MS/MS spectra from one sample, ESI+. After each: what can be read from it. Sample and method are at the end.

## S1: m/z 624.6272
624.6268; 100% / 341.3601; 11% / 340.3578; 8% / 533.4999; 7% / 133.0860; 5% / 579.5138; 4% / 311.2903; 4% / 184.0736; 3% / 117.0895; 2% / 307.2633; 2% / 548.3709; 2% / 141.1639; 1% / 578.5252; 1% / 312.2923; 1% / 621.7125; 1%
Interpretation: Tentative composition C40H82NO3+. Observed at 1116 s.

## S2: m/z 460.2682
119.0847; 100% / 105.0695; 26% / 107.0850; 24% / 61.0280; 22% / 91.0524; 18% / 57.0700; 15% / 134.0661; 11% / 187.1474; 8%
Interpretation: Tentative composition C26H38NO6+. This scan alone may not settle the call. Observed at 1118 s.
Fragment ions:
- 187.1474 C14H19+
- 119.0847 C9H11+
- 107.0850 C8H11+
- 105.0695 C8H9+
- 61.0280 C2H5O2+
- 57.0700 C4H9+

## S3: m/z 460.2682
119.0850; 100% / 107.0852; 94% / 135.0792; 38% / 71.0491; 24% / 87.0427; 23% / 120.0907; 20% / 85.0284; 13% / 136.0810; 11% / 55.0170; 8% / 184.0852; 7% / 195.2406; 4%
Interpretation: Tentative composition C26H38NO6+. This scan alone may not settle the call. Observed at 1119 s.
Fragment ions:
- 119.0850 C9H11+
- 107.0852 C8H11+
- 85.0284 C4H5O2+
- 71.0491 C4H7O+
- 55.0170 C3H3O+

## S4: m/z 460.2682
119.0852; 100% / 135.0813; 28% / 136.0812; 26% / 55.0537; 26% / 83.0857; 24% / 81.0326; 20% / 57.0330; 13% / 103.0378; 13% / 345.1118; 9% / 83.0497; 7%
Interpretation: Tentative composition C26H38NO6+. Observed at 1118 s.
Fragment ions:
- 119.0852 C9H11+
- 103.0378 C4H7O3+
- 83.0857 C6H11+
- 83.0497 C5H7O+
- 81.0326 C5H5O+
- 57.0330 C3H5O+
- 55.0537 C4H7+

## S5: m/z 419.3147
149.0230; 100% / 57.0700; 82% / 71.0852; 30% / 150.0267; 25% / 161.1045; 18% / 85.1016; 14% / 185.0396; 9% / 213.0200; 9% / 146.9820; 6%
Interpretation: Low-mass fragments fit 85.1016 C6H13+, 71.0852 C5H11+, 57.0700 C4H9+. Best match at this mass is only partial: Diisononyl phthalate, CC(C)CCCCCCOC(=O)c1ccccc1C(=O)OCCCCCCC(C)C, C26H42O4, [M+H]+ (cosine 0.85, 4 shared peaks). Observed at 1118 s.

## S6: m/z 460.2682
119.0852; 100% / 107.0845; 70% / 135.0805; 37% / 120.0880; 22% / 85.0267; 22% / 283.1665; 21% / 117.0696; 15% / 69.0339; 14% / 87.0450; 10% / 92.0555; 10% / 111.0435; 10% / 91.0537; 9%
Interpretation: Tentative composition C26H38NO6+. This scan alone may not settle the call. Observed at 1116 s.
Fragment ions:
- 135.0805 C9H11O+
- 119.0852 C9H11+
- 117.0696 C9H9+
- 111.0435 C6H7O2+
- 107.0845 C8H11+
- 91.0537 C7H7+
- 69.0339 C4H5O+

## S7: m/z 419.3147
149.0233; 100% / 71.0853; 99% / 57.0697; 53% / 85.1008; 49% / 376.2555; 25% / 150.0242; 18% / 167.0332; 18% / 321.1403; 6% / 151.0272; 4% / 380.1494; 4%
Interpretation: Candidate ion formulas, none certain: C26H43O4+ (score 0.76, explains 69%). If right, neutral C26H42O4, [M+H]+. Assuming C26H43O4+: fragments: 167.0332 C8H7O4+, 149.0233 C8H5O3+, 85.1008 C6H13+, 71.0853 C5H11+, 57.0697 C4H9+. Observed at 1120 s.

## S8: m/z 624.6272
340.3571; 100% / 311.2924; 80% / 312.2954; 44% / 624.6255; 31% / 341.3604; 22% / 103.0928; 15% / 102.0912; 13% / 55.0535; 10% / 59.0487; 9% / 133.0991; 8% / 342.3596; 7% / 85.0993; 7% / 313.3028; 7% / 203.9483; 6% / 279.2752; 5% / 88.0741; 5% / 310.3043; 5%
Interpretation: Tentative composition C40H82NO3+. This scan alone may not settle the call. Observed at 1116 s.
Fragment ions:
- 624.6255 precursor
- 340.3571 C22H46NO+
- 311.2924 C20H39O2+
- 102.0912 C5H12NO+
- 59.0487 C3H7O+
- 55.0535 C4H7+

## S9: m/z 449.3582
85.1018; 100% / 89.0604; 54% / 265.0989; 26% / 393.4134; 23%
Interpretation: Low-mass fragments fit 89.0604 C4H9O2+, 85.1018 C6H13+. Observed at 1119 s.

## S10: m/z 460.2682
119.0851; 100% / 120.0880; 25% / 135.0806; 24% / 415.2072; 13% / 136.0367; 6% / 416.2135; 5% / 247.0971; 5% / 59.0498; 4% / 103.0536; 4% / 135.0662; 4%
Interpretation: Tentative composition C26H38NO6+. This scan alone may not settle the call. Observed at 1118 s.
Fragment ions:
- 247.0971 C14H15O4+
- 135.0806 C9H11O+
- 119.0851 C9H11+
- 103.0536 C8H7+
- 59.0498 C3H7O+

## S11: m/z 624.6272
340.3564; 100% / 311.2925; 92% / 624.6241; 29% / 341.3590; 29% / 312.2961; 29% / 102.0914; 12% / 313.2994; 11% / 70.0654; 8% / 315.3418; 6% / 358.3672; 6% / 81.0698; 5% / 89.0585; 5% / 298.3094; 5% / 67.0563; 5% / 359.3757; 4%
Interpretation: [M+H]+ of C40H81NO3; a weak lead is 2-[2-hydroxyethyl(octadecyl)amino]ethyl octadecanoate, CCCCCCCCCCCCCCCCCCN(CCO)CCOC(=O)CCCCCCCCCCCCCCCCC or something close to it. Class: Fatty Acyls. Observed at 1117 s.
Possible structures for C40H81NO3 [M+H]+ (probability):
- 2-[2-hydroxyethyl(octadecyl)amino]ethyl octadecanoate, CCCCCCCCCCCCCCCCCCN(CCO)CCOC(=O)CCCCCCCCCCCCCCCCC 0.70
- something else 0.30
Fragment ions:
- 624.6241 precursor
- 358.3672 C22H48NO2+
- 340.3564 C22H46NO+
- 311.2925 C20H39O2+
- 298.3094 C19H40NO+
- 102.0914 C5H12NO+
- 81.0698 C6H9+
- 70.0654 C4H8N+

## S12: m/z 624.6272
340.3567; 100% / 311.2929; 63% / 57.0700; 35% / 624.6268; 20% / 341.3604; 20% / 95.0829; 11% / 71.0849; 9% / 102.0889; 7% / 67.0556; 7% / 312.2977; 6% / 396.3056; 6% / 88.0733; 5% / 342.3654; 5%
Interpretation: [M+H]+ of C40H81NO3; a weak lead is 2-[2-hydroxyethyl(octadecyl)amino]ethyl octadecanoate, CCCCCCCCCCCCCCCCCCN(CCO)CCOC(=O)CCCCCCCCCCCCCCCCC or something close to it. Class: Fatty Acyls. Observed at 1119 s.
Possible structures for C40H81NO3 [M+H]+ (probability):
- 2-[2-hydroxyethyl(octadecyl)amino]ethyl octadecanoate, CCCCCCCCCCCCCCCCCCN(CCO)CCOC(=O)CCCCCCCCCCCCCCCCC 0.69
- something else 0.31
Fragment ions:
- 624.6268 precursor
- 340.3567 C22H46NO+
- 311.2929 C20H39O2+
- 71.0849 C5H11+
- 57.0700 C4H9+

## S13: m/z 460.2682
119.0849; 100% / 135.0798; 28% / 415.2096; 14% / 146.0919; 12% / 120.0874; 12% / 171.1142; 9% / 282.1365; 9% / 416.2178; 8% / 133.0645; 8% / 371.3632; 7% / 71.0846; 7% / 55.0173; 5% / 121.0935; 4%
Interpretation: Tentative composition C26H38NO6+. Observed at 1119 s.
Fragment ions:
- 415.2096 C24H31O6+
- 135.0798 C9H11O+
- 133.0645 C9H9O+
- 119.0849 C9H11+
- 71.0846 C5H11+
- 55.0173 C3H3O+

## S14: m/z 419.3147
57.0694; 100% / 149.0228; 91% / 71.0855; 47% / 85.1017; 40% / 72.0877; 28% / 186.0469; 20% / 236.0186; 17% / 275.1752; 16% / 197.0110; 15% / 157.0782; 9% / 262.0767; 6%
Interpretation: Candidate ion formulas, none certain: C26H43O4+ (score 0.69, explains 60%). If right, neutral C26H42O4, [M+H]+. Assuming C26H43O4+: fragments: 149.0228 C8H5O3+, 85.1017 C6H13+, 71.0855 C5H11+, 57.0694 C4H9+. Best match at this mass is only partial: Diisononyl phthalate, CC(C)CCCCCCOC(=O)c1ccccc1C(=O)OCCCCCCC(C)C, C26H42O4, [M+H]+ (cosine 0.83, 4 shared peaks). Observed at 1116 s.

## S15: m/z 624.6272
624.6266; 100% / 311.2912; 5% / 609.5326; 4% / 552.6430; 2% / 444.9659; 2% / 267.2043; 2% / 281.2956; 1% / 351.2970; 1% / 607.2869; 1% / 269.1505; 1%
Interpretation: Ion formula C40H82NO3+; adduct and structure open. This scan alone may not settle the call. Observed at 1117 s.

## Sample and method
Source: Tolypocladium inflatum
Instrument: 6545 Q-TOF LC/MS
Preparation in this study: Fungal extracts were prefractionated and further separated by HPLC; fractions analysed on an Agilent 6545 Q-TOF LC/MS.
Study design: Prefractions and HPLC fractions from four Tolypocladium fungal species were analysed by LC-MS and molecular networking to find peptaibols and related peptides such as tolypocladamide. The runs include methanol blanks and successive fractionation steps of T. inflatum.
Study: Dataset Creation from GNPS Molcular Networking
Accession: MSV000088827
